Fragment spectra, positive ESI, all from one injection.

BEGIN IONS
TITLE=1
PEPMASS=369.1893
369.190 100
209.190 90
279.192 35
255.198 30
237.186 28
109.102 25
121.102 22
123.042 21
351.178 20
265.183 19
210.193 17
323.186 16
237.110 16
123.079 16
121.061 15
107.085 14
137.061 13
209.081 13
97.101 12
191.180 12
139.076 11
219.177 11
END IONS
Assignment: [M+Na]+ of C17H30O7; a weak lead is 3-Hydroxytetradecane-1,3,4-tricarboxylate, CCCCCCCCCCC(C(=O)O)C(O)(CCC(=O)O)C(=O)O or something close to it. Estimated probability 0.57. tR 4.4 min.
Structure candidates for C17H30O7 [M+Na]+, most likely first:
  3-Hydroxytetradecane-1,3,4-tricarboxylate, CCCCCCCCCCC(C(=O)O)C(O)(CCC(=O)O)C(=O)O: 0.36
  2-hydroxytetradecane-1,2,3-tricarboxylic acid, CCCCCCCCCCCC(C(=O)O)C(O)(CC(=O)O)C(=O)O: 0.12
  other: 0.52
Annotated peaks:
  m/z 97.101 C7H13+
  m/z 107.085 C8H11+
  m/z 109.102 C8H13+
  m/z 121.102 C9H13+
  m/z 123.079 C6H12NaO+
  m/z 139.076 C8H11O2+
  m/z 191.180 C14H23+
  m/z 209.190 C14H25O+
  m/z 237.186 C15H25O2+
  m/z 351.178 C17H28NaO6+ (loss of H2O)
  m/z 369.190 C17H30NaO7+ precursor

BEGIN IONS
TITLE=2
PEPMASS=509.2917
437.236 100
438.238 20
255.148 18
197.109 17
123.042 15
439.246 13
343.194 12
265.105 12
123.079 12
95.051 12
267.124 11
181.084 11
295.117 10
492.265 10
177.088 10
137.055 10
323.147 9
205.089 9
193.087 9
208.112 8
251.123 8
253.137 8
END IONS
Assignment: Mass differences fit NH3 to 492.265. tR 4.7 min.

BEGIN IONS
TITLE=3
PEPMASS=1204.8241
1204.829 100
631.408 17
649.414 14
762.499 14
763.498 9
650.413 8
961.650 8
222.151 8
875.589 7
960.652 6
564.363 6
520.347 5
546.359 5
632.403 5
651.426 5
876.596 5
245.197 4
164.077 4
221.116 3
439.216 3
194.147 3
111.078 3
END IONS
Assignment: Ion formula C61H110N11O13+; adduct and structure open. Estimated probability 0.92. tR 4.8 min.
Annotated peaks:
  m/z 875.589 C46H79N6O10+
  m/z 1204.829 C61H110N11O13+ precursor

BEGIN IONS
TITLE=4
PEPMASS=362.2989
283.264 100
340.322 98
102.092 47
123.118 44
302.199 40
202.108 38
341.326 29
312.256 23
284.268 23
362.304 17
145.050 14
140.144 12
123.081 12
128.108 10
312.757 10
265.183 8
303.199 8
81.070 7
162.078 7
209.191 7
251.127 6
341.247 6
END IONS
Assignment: Low-mass fragments fit 162.078 C7H8N5+, 140.144 C9H18N+, 128.108 C7H14NO+, 123.118 C9H15+, 123.081 C8H11O+, 102.092 C5H12NO+, 81.070 C6H9+. tR 4.9 min.

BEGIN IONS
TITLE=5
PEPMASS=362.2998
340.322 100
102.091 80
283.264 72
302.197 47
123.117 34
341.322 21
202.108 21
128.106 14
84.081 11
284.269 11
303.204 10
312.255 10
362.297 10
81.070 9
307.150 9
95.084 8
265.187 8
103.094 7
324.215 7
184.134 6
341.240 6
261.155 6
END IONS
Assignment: Low-mass fragments fit 123.117 C9H15+, 84.081 C5H10N+, 81.070 C6H9+. tR 4.9 min.

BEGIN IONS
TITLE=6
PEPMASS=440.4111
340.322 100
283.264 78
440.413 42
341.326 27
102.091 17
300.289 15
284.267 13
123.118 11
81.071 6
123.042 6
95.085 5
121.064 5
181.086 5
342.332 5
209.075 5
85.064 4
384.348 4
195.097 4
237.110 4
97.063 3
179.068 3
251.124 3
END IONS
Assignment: C27H54NO3+; most likely C27H53NO3 as [M+H]+. No structure assigned. Estimated probability 0.90. tR 5.3 min.
Structure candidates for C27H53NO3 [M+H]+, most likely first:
  CCCCCCCCCCCCCCCC(=O)OCCN1C(C)(C)CC(O)CC1(C)C (in silico): 0.20
  other: 0.80
Annotated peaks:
  m/z 81.071 C6H9+
  m/z 85.064 C5H9O+
  m/z 95.085 C7H11+
  m/z 102.091 C5H12NO+
  m/z 121.064 C8H9O+
  m/z 123.118 C9H15+
  m/z 283.264 C18H35O2+
  m/z 300.289 C18H38NO2+
  m/z 340.322 C21H42NO2+
  m/z 384.348 C23H46NO3+ (loss of C4H8)
  m/z 440.413 C27H54NO3+ precursor

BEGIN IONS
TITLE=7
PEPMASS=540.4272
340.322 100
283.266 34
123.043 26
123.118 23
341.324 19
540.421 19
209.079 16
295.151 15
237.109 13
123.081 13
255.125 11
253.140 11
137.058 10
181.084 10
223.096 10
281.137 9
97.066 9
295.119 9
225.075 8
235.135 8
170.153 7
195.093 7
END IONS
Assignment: Tentative composition C31H58NO6+. tR 5.4 min.

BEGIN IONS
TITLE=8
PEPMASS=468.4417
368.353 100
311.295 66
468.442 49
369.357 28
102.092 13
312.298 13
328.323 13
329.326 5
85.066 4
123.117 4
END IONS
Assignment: [M+H]+ of C29H57NO3; a weak lead is CCCCCCCCCCCCCCCCCC(=O)OCCN1C(C)(C)CC(O)CC1(C)C or something close to it. Likely class: Fatty Acyls. Estimated probability 0.63. tR 5.5 min.
Structure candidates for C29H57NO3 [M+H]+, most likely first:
  CCCCCCCCCCCCCCCCCC(=O)OCCN1C(C)(C)CC(O)CC1(C)C: 0.63
  other: 0.37
Annotated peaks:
  m/z 102.092 C5H12NO+
  m/z 311.295 C20H39O2+
  m/z 328.323 C20H42NO2+
  m/z 368.353 C23H46NO2+
  m/z 468.442 C29H58NO3+ precursor

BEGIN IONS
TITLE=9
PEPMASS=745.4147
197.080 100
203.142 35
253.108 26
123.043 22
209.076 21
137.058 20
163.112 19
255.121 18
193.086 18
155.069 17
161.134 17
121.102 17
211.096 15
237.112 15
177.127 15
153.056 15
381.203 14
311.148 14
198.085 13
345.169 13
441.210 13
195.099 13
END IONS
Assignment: Tentative composition C39H62NaO12+. Estimated probability 0.66. tR 5.6 min.
Annotated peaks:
  m/z 121.102 C9H13+
  m/z 153.056 C8H9O3+
  m/z 155.069 C6H12NaO3+
  m/z 161.134 C12H17+
  m/z 163.112 C11H15O+
  m/z 177.127 C12H17O+
  m/z 193.086 C11H13O3+
  m/z 203.142 C12H20NaO+
  m/z 211.096 C11H15O4+
  m/z 253.108 C13H17O5+
  m/z 311.148 C14H24NaO6+
  m/z 345.169 C18H26NaO5+
  m/z 441.210 C20H34NaO9+

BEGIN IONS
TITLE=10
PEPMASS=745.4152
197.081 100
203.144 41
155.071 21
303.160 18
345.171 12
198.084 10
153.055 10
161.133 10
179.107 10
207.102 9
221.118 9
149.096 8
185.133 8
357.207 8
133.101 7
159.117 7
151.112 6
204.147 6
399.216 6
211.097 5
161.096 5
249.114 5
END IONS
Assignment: Low-mass fragments fit 161.133 C12H17+, 159.117 C12H15+, 155.071 C8H11O3+, 133.101 C10H13+. Tentative formulas, best first: C41H61O12+, score 0.32. tR 5.6 min.

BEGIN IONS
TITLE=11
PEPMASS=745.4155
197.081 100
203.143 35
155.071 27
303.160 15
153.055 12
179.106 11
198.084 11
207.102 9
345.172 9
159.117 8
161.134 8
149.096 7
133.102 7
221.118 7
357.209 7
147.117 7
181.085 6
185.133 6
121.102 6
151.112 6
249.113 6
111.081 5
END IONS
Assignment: Low-mass fragments fit 159.117 C12H15+, 147.117 C11H15+, 133.102 C10H13+, 121.102 C9H13+, 111.081 C7H11O+. tR 5.6 min.

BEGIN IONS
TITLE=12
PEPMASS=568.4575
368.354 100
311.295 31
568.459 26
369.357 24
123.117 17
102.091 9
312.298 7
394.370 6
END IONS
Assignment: C33H62NO6+; most likely C33H61NO6 as [M+H]+. No structure assigned. Estimated probability 0.85. tR 5.6 min.
Structure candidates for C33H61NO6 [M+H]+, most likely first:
  CCCCCCCCCCCCCCCCCC(=O)OCCN1C(C)(C)CC(OC(=O)CCC(=O)O)CC1(C)C (in silico): 0.21
  other: 0.79
Annotated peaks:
  m/z 102.091 C5H12NO+
  m/z 123.117 C9H15+
  m/z 311.295 C20H39O2+
  m/z 368.354 C23H46NO2+
  m/z 394.370 C25H48NO2+
  m/z 568.459 C33H62NO6+ precursor

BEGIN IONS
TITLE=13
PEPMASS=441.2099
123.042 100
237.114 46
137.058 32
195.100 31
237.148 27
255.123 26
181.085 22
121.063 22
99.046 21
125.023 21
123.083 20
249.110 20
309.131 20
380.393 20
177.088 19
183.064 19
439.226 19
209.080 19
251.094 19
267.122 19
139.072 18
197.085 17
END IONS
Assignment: C20H34NaO9+; most likely C20H34O9 as [M+Na]+. No structure assigned. A better scan would help confirm this. Estimated probability 0.72. tR 6.0 min.
Annotated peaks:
  m/z 121.063 C6H10NaO+
  m/z 125.023 C6H5O3+
  m/z 177.088 C9H14NaO2+
  m/z 183.064 C7H12NaO4+
  m/z 237.148 C12H22NaO3+
  m/z 249.110 C12H18NaO4+
  m/z 309.131 C14H22NaO6+

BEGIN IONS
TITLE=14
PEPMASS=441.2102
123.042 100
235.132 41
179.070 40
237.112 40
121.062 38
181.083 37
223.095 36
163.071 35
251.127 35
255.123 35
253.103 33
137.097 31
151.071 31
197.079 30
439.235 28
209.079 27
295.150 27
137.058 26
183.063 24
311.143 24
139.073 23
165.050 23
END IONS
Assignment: C20H34NaO9+; most likely C20H34O9 as [M+Na]+. No structure assigned. A better scan would help confirm this. Estimated probability 0.80. tR 6.0 min.
Annotated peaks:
  m/z 137.097 C9H13O+
  m/z 139.073 C6H12NaO2+
  m/z 179.070 C10H11O3+
  m/z 183.063 C7H12NaO4+
  m/z 223.095 C10H16NaO4+
  m/z 235.132 C12H20NaO3+
  m/z 251.127 C12H20NaO4+

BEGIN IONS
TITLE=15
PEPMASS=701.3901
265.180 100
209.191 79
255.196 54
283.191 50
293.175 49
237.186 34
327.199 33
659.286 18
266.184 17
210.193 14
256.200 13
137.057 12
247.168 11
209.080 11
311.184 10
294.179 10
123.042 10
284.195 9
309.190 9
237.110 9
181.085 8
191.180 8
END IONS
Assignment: Tentative formulas, best first: C38H52F3N4O5+, score 0.22. tR 6.1 min.

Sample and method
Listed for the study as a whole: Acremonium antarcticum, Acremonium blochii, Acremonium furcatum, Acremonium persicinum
Mass spectrometer: impact HD
Preparation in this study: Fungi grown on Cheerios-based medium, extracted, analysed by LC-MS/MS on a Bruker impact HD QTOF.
Sample: method: LC-MS/MS, Bruker impact HD; medium: Cheerios-based medium
Data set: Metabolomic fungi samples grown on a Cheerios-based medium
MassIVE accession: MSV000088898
